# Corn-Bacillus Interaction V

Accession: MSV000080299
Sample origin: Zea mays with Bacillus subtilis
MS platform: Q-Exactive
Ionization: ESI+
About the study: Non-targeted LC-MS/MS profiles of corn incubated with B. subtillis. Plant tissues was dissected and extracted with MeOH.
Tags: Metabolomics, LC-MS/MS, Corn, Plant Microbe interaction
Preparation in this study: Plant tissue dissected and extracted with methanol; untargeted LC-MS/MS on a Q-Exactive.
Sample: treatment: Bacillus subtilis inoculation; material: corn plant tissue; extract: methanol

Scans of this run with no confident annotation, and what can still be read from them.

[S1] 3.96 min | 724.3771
s, above 25% of base peak: [365.2336 [C21H33O5+], 291.1950 [C18H27O3+], 366.2444 [C24H32NO2+], 253.1473 [C17H19NO+•]]
m, 5-25%: [133.1027, 273.1876, 292.2022 [C18H28O3+•], 271.1582, 151.1136, 552.6711]
ID: Ion formula probably C33H58NO16+. This ion alone may not settle the call. Confidence 0.71.

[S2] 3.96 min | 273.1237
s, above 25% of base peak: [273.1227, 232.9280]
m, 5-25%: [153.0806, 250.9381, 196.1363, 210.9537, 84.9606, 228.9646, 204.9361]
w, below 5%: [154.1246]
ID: Not annotated.

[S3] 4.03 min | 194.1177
s, above 25% of base peak: [194.1175 [C11H16NO2+ precursor], 135.0440 [C8H7O2+ (loss of C3H9N)]]
m, 5-25%: [113.9637, 178.0498, 150.0551 [C8H8NO2+ (loss of C3H8)], 131.9743, 136.0475]
w, below 5%: [166.0499, 107.0490 [C7H7O+ (loss of C4H9NO)], 81.0699 [C6H9+ (loss of C5H7NO2)]]
ID: C11H16NO2+; most likely C11H15NO2 as [M+H]+. No structure assigned. Confidence 0.73.

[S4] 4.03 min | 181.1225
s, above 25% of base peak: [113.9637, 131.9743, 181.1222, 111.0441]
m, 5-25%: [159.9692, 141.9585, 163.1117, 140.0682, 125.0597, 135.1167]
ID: C11H17O2+; most likely C11H16O2 as [M+H]+. No structure assigned. Some main peaks are unassigned, so the spectrum may be mixed.

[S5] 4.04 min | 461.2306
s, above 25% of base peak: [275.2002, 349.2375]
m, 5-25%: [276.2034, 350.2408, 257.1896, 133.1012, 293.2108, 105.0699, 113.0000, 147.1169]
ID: Small ions: 147.1169 C11H15+, 133.1012 C10H13+, 105.0699 C8H9+.

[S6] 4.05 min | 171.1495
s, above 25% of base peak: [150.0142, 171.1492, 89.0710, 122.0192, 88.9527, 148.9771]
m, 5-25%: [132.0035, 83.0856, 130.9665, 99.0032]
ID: Ion formula probably C9H19N2O+. Possibly formed in the source. Some main peaks are unassigned, so the spectrum may be mixed.

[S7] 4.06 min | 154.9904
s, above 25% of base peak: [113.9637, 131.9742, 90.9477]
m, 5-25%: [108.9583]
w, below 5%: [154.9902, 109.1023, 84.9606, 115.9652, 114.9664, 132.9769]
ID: Reads as inorganic or metal-containing ion. Confidence 0.80.

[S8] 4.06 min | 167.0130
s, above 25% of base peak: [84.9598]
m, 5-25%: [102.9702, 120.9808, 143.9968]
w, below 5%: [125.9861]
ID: Reads as inorganic or metal-containing ion. Confidence 0.80.

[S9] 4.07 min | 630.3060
s, above 25% of base peak: [177.0330, 145.0608 [C5H9N2O3+], 181.0607 [C8H9N2O3+], 130.0499 [C5H8NO3+], 99.0551 [C4H7N2O+], 199.0710 [C8H11N2O4+], 275.2040 [C15H31O2S+]]
m, 5-25%: [131.0466, 256.0963, 306.0801 [C15H16NO4S+]]
ID: Ion formula probably C29H48N3O10S+. Confidence 0.63.

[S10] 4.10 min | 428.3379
s, above 25% of base peak: [272.2216 [C15H30NO3+ (loss of C9H16O2)]]
m, 5-25%: [254.2113 [C15H28NO2+ (loss of C9H18O3)], 273.2249, 428.3374 [C24H46NO5+ precursor], 410.3264 [C24H44NO4+ (loss of H2O)]]
w, below 5%: [255.2146, 184.1334, 198.1489, 88.1121, 198.1882]
ID: Ion formula probably C24H46NO5+. A better scan would help confirm this. Confidence 0.84.

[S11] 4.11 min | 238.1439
s, above 25% of base peak: [178.1226 [C11H16NO+ (loss of C2H4O2)], 238.1436 [C13H20NO3+ precursor]]
m, 5-25%: [179.1284, 109.0660, 123.0818]
w, below 5%: [105.0346, 136.1134, 137.0973, 89.0604, 99.0453]
ID: The ion is C13H20NO3+. A better scan would help confirm this. Confidence 0.97.

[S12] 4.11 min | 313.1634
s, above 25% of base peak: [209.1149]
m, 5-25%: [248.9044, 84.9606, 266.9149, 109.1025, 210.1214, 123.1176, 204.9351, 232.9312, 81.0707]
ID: Small ions: 123.1176 C9H15+, 81.0707 C6H9+.

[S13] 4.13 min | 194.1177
s, above 25% of base peak: [194.1175 [C11H16NO2+ precursor], 135.0440 [C8H7O2+ (loss of C3H9N)]]
m, 5-25%: [178.0499, 113.9637, 81.0700 [C6H9+ (loss of C5H7NO2)], 150.0550 [C8H8NO2+ (loss of C3H8)], 93.0699 [C7H9+ (loss of C4H7NO2)], 131.9742, 136.0475]
w, below 5%: [107.0490 [C7H7O+ (loss of C4H9NO)]]
ID: C11H16NO2+; most likely C11H15NO2 as [M+H]+. No structure assigned. Confidence 0.71.

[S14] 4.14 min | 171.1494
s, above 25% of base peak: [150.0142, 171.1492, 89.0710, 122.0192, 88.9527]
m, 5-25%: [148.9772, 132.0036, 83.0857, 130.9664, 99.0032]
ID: Ion formula probably C9H19N2O+. Possibly formed in the source. Some main peaks are unassigned, so the spectrum may be mixed.

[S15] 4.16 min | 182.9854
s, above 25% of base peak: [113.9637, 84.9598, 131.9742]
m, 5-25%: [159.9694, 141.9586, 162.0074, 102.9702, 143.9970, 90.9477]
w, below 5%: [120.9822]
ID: Reads as inorganic or metal-containing ion. Confidence 0.80.

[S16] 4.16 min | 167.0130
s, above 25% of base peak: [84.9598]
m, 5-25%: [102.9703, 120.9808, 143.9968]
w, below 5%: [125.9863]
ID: Reads as inorganic or metal-containing ion. Confidence 0.80.

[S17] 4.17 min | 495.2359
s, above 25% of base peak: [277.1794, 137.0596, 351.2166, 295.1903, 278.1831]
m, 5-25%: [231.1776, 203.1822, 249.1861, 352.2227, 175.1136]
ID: Not annotated.

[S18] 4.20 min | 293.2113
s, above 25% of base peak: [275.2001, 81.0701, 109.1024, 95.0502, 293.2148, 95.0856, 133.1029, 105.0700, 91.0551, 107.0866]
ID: The ion is C18H29O3+. A better scan would help confirm this.

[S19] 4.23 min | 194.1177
s, above 25% of base peak: [194.1176 [C11H16NO2+ precursor], 135.0441 [C8H7O2+ (loss of C3H9N)]]
m, 5-25%: [113.9638, 178.0500, 131.9743, 150.0536]
w, below 5%: [136.0475, 107.0491 [C7H7O+ (loss of C4H9NO)], 166.0500, 81.0701 [C6H9+ (loss of C5H7NO2)]]
ID: Ion formula probably C11H16NO2+. Confidence 0.79.

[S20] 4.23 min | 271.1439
s, above 25% of base peak: [271.1437 [C16H19N2O2+ precursor], 256.1205 [C15H16N2O2+•]]
m, 5-25%: [241.0972 [C14H13N2O2+ (loss of C2H6)], 195.1379, 240.1250 [C15H16N2O+•], 227.0815 [C13H11N2O2+ (loss of C3H8)], 212.1075 [C14H14NO+ (loss of C2H5NO)], 242.1056 [C14H14N2O2+•], 257.1237]
w, below 5%: [239.1178 [C15H15N2O+ (loss of CH4O)]]
ID: Ion formula probably C16H19N2O2+. A better scan would help confirm this. Confidence 0.64.

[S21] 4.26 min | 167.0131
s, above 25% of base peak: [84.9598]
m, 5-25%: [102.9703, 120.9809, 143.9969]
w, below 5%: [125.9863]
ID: Reads as inorganic or metal-containing ion. Confidence 0.80.

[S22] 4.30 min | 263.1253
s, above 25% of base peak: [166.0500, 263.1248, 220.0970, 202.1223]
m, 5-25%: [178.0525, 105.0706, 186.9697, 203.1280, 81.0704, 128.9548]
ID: The ion is C13H20NaO4+. This ion alone may not settle the call. Some main peaks are unassigned, so the spectrum may be mixed.

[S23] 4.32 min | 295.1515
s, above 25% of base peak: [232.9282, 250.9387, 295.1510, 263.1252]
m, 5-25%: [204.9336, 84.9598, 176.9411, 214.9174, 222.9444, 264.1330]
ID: C14H24NaO5+; most likely C14H24O5 as [M+Na]+. No structure assigned. Some main peaks are unassigned, so the spectrum may be mixed.

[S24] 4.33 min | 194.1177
s, above 25% of base peak: [194.1176 [C11H16NO2+ precursor], 135.0441 [C8H7O2+ (loss of C3H9N)]]
m, 5-25%: [178.0499, 113.9637, 150.0547 [C8H8NO2+ (loss of C3H8)], 131.9743, 136.0476]
w, below 5%: [107.0490 [C7H7O+ (loss of C4H9NO)], 166.0501, 149.9614]
ID: C11H16NO2+; most likely C11H15NO2 as [M+H]+. No structure assigned. Confidence 0.74.

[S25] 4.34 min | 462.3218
s, above 25% of base peak: [320.2217 [C19H30NO3+ (loss of C8H14O2)], 105.0699 [C8H9+], 321.2249]
m, 5-25%: [444.3110 [C27H42NO4+ (loss of H2O)], 288.1952 [C18H26NO2+ (loss of C9H18O3)], 133.0649 [C9H9O+], 462.3242 [C27H44NO5+ precursor], 445.3132, 306.2054 [C18H28NO3+ (loss of C9H16O2)], 106.0733]
ID: Ion formula probably C27H44NO5+. A better scan would help confirm this. Confidence 0.76.

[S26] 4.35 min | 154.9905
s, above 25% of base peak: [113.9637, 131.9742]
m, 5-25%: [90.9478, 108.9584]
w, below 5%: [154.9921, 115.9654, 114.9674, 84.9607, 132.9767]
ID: Reads as inorganic or metal-containing ion. Confidence 0.80.

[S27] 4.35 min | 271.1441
s, above 25% of base peak: [271.1438 [C16H19N2O2+ precursor], 241.0972 [C14H13N2O2+ (loss of C2H6)], 256.1201 [C15H16N2O2+•]]
m, 5-25%: [242.1022, 239.1172 [C15H15N2O+ (loss of CH4O)], 240.1249 [C15H16N2O+•], 243.1123 [C14H15N2O2+ (loss of C2H4)], 212.1070 [C14H14NO+ (loss of C2H5NO)], 255.1134 [C15H15N2O2+ (loss of CH4)], 257.1241]
ID: C16H19N2O2+; most likely C16H18N2O2 as [M+H]+. No structure assigned. A better scan would help confirm this. Confidence 0.85.

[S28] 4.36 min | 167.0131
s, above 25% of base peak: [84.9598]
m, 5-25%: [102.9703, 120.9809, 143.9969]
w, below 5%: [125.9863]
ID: Reads as inorganic or metal-containing ion. Confidence 0.80.

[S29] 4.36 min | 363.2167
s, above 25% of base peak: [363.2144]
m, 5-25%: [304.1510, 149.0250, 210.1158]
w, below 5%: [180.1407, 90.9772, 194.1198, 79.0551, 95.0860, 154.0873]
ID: Small ions: 95.0860 C7H11+, 79.0551 C6H7+.

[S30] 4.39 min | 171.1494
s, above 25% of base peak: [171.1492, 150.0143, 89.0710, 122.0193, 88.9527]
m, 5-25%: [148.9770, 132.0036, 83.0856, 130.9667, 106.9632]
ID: Ion formula probably C9H19N2O+. The call may need more than this one scan. Some main peaks are unassigned, so the spectrum may be mixed.

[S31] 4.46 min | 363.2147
s, above 25% of base peak: [363.2141 [C19H32NaO5+ precursor]]
m, 5-25%: [275.1999 [C18H27O2+ (loss of CH5NaO3)], 173.1174 [C9H17O3+ (loss of C10H15NaO2)], 81.0701 [C6H9+], 109.1014 [C8H13+], 155.1084]
w, below 5%: [105.0709 [C8H9+], 95.0865 [C7H11+], 107.0865 [C8H11+], 90.9775]
ID: C19H32NaO5+; most likely C19H32O5 as [M+Na]+. No structure assigned. A better scan would help confirm this. Confidence 0.79.

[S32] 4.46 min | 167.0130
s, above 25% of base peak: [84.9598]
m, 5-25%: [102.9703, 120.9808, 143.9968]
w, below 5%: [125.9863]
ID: Reads as inorganic or metal-containing ion. Confidence 0.80.

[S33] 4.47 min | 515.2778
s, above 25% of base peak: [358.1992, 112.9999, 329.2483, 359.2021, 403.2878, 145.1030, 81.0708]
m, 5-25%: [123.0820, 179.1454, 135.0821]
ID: Small ions: 81.0708 C6H9+.

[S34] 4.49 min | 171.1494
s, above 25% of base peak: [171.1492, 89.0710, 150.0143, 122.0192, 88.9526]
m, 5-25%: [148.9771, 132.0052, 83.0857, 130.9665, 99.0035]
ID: Ion formula probably C9H19N2O+. The call may need more than this one scan.
